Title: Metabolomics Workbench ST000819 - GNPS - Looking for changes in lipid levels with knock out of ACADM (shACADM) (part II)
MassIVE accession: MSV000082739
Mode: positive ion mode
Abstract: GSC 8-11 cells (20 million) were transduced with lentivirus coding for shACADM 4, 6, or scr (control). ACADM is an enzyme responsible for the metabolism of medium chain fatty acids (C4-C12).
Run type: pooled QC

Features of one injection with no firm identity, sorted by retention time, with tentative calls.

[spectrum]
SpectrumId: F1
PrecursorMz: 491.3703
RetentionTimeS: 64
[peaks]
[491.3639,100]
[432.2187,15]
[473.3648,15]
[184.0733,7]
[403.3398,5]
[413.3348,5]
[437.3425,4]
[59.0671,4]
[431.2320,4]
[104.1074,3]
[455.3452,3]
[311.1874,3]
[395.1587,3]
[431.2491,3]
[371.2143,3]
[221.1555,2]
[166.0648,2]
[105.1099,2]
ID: Fragments with one fitting formula: 104.1074 C5H14NO+.

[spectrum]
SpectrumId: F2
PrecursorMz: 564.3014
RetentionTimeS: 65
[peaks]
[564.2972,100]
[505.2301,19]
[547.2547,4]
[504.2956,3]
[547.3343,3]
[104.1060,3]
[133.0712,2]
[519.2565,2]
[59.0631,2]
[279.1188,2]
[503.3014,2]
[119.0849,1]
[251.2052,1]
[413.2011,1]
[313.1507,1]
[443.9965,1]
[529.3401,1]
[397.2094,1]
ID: Precursor loses C3H9N to 505.2301. Fragments with one fitting formula: 119.0849 C9H11+, 104.1060 C5H14NO+.

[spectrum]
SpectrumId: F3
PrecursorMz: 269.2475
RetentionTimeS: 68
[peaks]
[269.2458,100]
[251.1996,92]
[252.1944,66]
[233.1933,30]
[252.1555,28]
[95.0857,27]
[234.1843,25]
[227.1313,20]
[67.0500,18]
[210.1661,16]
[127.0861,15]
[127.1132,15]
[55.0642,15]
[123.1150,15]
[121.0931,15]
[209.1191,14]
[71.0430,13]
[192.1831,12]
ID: Fragments with one fitting formula: 95.0857 C7H11+.

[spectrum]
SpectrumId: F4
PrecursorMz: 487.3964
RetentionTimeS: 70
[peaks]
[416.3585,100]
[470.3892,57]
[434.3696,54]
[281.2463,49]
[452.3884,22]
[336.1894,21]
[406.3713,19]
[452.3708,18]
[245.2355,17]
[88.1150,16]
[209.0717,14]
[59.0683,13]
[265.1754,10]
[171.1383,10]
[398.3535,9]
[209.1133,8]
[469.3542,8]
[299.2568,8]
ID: Fragments with one fitting formula: 171.1383 C10H19O2+.

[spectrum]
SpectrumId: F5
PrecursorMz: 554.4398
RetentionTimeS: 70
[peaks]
[519.4045,100] C32H55O5+ (loss of H2O + NH3)
[537.4148,66] C32H57O6+ (loss of NH3)
[501.3924,45] C32H53O4+ (loss of 2 H2O + NH3)
[496.3319,18]
[542.3237,13]
[465.3734,9] C32H49O2+ (loss of H11NO4)
[413.2706,9]
[483.3802,8]
[389.3429,7] C26H45O2+ (loss of C6H15NO4)
[373.2764,6]
[279.2319,5] C18H31O2+
[495.3212,5]
[483.2394,5]
[223.1653,5]
[409.2976,5]
[403.3546,5] C27H47O2+ (loss of C5H13NO4)
[391.3602,4]
[371.2969,4]
ID: Best ion formula, uncertain: C32H60NO6+. Confidence 0.59.
Possible structures for C32H56O6 [M+NH4]+ (probability): 2,3-bis(2-oxotetradecyl)but-2-enedioic acid, CCCCCCCCCCCCC(=O)CC(C(=O)O)=C(CC(=O)CCCCCCCCCCCC)C(=O)O: 6%; CCCCCCC1CC(C2CCC(C(=O)O)C(O)C2)C(CCCCCC)CC1C1CCC(C(=O)O)C(O)C1: 4%; not listed: 90%

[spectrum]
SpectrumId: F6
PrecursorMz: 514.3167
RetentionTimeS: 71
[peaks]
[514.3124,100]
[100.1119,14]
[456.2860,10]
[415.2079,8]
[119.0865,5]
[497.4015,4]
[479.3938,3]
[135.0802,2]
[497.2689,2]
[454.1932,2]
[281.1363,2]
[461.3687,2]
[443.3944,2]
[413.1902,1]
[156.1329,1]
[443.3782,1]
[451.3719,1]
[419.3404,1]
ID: Fragments with one fitting formula: 119.0865 C9H11+, 100.1119 C6H14N+.

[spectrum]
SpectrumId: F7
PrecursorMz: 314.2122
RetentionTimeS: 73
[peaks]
[119.0857,100] C9H11+ (loss of C11H17NO2)
[279.2313,29]
[297.2433,20]
[314.2090,20] C20H28NO2+ precursor
[279.1740,20] C20H23O+ (loss of H2O + NH3)
[249.1631,10] C19H21+ (loss of CH7NO2)
[91.0556,5]
[191.1069,4] C12H15O2+ (loss of C8H13N)
[243.2113,4] C18H27+ (loss of C2HNO2)
[261.2203,4]
[261.1622,3]
[121.1012,3]
[117.0707,3]
[149.0236,3]
[161.0935,2]
[150.0271,2]
[235.1505,2]
[219.2119,2]
ID: Likely formula C20H24O2 ([M+NH4]+, ion C20H28NO2+). Confidence 0.77.

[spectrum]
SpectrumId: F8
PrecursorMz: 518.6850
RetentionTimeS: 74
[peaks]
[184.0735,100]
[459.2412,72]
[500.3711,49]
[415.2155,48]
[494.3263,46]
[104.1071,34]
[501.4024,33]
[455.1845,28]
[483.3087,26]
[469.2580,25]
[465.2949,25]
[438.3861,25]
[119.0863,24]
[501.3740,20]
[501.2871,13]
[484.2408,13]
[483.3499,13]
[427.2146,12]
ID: Fragments with one fitting formula: 119.0863 C9H11+, 104.1071 C5H14NO+.
